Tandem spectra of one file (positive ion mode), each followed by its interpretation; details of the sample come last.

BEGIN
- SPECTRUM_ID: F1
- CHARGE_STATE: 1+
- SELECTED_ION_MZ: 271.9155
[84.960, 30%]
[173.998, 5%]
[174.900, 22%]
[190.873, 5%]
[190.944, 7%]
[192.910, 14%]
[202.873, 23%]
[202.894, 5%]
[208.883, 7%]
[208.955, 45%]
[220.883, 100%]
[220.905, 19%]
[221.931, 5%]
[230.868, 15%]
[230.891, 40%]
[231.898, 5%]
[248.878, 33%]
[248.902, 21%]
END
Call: Likely inorganic or metal-containing ion. Estimated probability 0.80. RT 858 s.

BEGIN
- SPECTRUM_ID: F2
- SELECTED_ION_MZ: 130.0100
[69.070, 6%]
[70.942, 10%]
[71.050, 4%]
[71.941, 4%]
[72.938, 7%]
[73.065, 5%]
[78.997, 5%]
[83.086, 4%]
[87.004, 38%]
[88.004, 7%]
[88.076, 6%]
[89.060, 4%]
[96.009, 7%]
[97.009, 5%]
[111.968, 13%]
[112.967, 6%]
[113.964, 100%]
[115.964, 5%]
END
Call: Precursor loses HNCO to 87.004. RT 866 s.

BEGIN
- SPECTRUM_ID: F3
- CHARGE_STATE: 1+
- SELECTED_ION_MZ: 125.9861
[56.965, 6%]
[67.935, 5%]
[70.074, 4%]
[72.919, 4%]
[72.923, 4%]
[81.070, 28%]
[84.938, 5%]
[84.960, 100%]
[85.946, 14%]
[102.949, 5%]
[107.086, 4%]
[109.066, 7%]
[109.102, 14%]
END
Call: Likely inorganic or metal-containing ion. Estimated probability 0.65. RT 863 s.

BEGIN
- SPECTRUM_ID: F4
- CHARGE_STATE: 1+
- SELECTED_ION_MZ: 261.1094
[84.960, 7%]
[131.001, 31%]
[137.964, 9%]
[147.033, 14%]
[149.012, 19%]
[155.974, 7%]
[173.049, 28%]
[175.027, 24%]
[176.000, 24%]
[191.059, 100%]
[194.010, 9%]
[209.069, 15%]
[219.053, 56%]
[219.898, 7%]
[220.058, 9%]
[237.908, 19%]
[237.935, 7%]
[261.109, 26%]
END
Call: The ion is C13H18NaO4+. This ion alone may not settle the call. Some main peaks are unassigned, so the spectrum may be mixed. RT 855 s.

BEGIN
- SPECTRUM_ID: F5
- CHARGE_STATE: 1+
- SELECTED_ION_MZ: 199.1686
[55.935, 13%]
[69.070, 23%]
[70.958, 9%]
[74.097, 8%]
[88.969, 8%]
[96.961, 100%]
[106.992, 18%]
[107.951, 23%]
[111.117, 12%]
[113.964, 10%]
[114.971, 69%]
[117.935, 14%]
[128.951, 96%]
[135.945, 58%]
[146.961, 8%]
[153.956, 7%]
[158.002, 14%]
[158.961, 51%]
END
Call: Assigned ions: 111.117 C8H15+, 69.070 C5H9+. Best ion formula, uncertain: C12H23O2+. Some main peaks are unassigned, so the spectrum may be mixed. RT 860 s.

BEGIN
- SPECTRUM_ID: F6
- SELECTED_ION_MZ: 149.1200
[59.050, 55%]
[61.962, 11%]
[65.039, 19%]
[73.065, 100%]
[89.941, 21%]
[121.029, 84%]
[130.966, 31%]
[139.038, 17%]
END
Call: No confident match or formula. RT 865 s.

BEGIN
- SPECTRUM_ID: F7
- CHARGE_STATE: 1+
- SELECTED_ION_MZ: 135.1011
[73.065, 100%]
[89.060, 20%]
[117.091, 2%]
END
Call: [M+H]+ of C6H14O3, probably 2-(2-Ethoxyethoxy)ethanol, CCOCCOCCO. Likely class: Organooxygen compounds. Estimated probability 0.80. RT 866 s.
Possible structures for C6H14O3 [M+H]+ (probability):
2-(2-Ethoxyethoxy)ethanol, CCOCCOCCO, p=0.80
other, p=0.20

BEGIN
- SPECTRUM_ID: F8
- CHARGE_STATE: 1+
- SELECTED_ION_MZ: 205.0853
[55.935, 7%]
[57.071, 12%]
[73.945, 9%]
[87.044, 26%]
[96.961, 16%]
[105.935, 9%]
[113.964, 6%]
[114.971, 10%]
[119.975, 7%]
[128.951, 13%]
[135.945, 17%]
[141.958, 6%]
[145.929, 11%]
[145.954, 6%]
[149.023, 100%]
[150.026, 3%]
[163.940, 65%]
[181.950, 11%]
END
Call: Fragment formulas: 149.023 C8H5O3+, 87.044 C4H7O2+, 57.071 C4H9+. Tentatively Monobutyl phthalate, CCCCOC(=O)c1ccccc1C(=O)O or a related isomer (C12H14O4, [M+H-H2O]+). Some main peaks are unassigned, so the spectrum may be mixed. RT 858 s.

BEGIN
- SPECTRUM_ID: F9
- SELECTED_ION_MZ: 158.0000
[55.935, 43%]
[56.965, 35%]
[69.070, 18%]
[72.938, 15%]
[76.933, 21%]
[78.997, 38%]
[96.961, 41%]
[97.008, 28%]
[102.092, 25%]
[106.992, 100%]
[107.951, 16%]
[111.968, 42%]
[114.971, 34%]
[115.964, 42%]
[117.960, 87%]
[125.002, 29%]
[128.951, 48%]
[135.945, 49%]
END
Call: Likely inorganic or metal-containing ion. This scan alone may not settle the call. Estimated probability 0.77. RT 862 s.

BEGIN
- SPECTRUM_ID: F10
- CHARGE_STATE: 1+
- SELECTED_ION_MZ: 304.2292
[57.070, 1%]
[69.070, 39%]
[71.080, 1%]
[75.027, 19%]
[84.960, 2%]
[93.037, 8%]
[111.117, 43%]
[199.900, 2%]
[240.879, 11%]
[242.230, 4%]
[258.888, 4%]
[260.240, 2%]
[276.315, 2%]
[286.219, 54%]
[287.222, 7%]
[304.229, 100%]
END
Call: Formula candidates: C16H34NO2S+ (score 0.58, explains 67%). The first would be C16H33NO2S as [M+H]+. Precursor loses H2O to 286.219. Small ions: 111.117 C8H15+, 69.070 C5H9+. RT 851 s.

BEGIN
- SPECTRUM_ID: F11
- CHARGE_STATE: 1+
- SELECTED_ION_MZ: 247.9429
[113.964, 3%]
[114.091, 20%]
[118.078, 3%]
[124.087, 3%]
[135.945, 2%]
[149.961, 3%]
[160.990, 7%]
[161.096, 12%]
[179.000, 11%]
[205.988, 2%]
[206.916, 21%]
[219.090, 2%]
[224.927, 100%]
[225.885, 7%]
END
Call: Likely iron adduct ion: FeC6H8O5S+. Estimated probability 0.64. RT 863 s.

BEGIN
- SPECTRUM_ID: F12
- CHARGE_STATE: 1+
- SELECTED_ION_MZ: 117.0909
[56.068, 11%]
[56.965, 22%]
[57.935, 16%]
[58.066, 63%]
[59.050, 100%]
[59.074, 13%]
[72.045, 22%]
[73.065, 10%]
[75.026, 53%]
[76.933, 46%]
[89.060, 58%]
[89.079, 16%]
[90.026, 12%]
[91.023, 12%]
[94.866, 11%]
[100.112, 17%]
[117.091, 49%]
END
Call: Main product ions: 89.060 C4H9O2+, 73.065 C4H9O+, 59.050 C3H7O+. The ion is C6H13O2+. Some main peaks are unassigned, so the spectrum may be mixed. RT 853 s.

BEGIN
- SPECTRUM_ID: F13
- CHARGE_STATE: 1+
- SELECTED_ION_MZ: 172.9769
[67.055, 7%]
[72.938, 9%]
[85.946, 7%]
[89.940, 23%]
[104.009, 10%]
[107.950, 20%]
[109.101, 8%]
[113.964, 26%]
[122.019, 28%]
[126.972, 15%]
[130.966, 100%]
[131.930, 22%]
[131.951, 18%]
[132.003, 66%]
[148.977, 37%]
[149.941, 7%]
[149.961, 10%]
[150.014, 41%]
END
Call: Likely inorganic or metal-containing ion. Estimated probability 0.80. RT 862 s.

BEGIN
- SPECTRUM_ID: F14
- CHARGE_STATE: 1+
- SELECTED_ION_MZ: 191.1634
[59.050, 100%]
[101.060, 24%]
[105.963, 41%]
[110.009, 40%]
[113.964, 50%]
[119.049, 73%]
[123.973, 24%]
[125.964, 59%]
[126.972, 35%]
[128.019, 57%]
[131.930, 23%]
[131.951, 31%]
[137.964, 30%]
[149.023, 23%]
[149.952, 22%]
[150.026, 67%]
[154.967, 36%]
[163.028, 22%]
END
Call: The ion is C10H23O3+. This scan alone may not settle the call. Some main peaks are unassigned, so the spectrum may be mixed. RT 859 s.

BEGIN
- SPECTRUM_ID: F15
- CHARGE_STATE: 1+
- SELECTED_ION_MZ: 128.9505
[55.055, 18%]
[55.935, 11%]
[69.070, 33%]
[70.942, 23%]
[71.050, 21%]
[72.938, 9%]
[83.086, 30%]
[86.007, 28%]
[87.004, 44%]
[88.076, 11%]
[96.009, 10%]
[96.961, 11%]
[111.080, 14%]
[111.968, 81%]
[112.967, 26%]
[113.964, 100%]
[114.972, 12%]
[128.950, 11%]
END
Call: Unassigned. RT 867 s.

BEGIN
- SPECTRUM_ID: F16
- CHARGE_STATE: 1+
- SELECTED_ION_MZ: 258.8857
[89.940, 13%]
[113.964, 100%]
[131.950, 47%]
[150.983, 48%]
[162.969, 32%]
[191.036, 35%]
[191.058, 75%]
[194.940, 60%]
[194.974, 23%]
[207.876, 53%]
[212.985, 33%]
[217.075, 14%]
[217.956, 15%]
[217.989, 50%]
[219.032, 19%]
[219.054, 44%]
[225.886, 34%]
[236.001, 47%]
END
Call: Likely inorganic or metal-containing ion. Estimated probability 0.80. RT 860 s.

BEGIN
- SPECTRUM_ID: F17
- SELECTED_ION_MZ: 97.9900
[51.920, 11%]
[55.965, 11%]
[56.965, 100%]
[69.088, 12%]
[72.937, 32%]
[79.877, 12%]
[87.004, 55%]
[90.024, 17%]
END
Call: Likely inorganic or metal-containing ion. This scan alone may not settle the call. Estimated probability 0.78. RT 865 s.

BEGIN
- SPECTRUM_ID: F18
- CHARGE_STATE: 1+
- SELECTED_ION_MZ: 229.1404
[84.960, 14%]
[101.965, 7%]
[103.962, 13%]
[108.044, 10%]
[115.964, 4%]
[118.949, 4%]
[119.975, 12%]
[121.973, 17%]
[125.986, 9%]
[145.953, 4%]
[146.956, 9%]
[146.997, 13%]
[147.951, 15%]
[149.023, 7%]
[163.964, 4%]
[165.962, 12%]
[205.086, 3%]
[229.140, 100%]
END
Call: Likely inorganic or metal-containing ion. Estimated probability 0.80. RT 851 s.

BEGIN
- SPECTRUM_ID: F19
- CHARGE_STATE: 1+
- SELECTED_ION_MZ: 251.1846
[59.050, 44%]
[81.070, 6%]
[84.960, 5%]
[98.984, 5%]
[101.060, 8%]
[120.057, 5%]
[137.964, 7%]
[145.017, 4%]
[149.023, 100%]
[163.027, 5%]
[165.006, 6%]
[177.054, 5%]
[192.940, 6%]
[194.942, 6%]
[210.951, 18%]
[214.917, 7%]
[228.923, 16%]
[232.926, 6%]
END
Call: Small ions: 81.070 C6H9+. RT 855 s.

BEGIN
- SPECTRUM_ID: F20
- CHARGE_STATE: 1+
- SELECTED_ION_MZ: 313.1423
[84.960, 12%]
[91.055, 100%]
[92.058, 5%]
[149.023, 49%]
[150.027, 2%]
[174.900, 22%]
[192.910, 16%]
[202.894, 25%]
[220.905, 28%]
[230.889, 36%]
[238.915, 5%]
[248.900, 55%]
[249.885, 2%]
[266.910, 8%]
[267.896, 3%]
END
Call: Tentatively Benzyl butyl phthalate, CCCCOC(=O)c1ccccc1C(=O)OCc1ccccc1 or a related isomer (C19H20O4, [M+H]+). Some main peaks are unassigned, so the spectrum may be mixed. RT 860 s.

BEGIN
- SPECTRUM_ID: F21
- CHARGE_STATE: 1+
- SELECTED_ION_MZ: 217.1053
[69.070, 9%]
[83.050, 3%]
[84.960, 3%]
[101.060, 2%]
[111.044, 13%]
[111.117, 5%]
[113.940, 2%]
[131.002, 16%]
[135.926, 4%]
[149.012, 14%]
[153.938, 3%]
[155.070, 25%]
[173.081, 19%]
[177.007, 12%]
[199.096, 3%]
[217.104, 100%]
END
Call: The ion is C9H14N4NaO+. RT 851 s.

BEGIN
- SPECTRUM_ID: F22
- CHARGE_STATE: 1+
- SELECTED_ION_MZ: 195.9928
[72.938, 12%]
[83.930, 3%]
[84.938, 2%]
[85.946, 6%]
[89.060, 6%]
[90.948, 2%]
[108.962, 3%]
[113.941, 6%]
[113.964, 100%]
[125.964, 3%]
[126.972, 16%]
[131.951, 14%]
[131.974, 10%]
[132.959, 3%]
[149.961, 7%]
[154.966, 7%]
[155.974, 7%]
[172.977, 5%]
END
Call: Likely inorganic or metal-containing ion. Estimated probability 0.80. RT 865 s.

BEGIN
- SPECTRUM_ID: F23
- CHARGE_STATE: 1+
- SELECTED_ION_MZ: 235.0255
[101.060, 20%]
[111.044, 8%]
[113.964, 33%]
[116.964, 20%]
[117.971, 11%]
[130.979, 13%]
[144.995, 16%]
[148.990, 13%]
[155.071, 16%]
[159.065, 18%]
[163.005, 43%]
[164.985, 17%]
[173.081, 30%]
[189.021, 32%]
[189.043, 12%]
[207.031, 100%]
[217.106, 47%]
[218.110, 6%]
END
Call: Likely iron adduct ion: FeC7H15O5+. Estimated probability 0.90. RT 860 s.

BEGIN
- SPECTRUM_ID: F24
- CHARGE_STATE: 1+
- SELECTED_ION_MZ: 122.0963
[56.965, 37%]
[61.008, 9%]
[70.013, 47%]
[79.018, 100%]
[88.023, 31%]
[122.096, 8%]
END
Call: Best ion formula, uncertain: C8H12N+. This spectrum alone may not be enough to confirm it. Some main peaks are unassigned, so the spectrum may be mixed. RT 856 s.

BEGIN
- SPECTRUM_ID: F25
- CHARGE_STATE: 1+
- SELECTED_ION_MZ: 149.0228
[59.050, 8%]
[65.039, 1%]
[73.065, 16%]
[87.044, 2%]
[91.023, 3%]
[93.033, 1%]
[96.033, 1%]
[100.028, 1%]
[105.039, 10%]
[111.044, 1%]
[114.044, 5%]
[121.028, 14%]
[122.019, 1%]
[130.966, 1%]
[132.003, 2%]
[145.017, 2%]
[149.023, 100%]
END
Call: The ion is C8H5O3+. RT 855 s.

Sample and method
Listed for the study as a whole: Bacteria, Fungi
MS platform: Q Exactive Plus
Study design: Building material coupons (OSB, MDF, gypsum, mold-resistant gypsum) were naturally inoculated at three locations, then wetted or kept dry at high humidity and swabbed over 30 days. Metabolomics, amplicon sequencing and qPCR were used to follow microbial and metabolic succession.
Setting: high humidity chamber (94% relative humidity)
Material: building material coupon swab
Title: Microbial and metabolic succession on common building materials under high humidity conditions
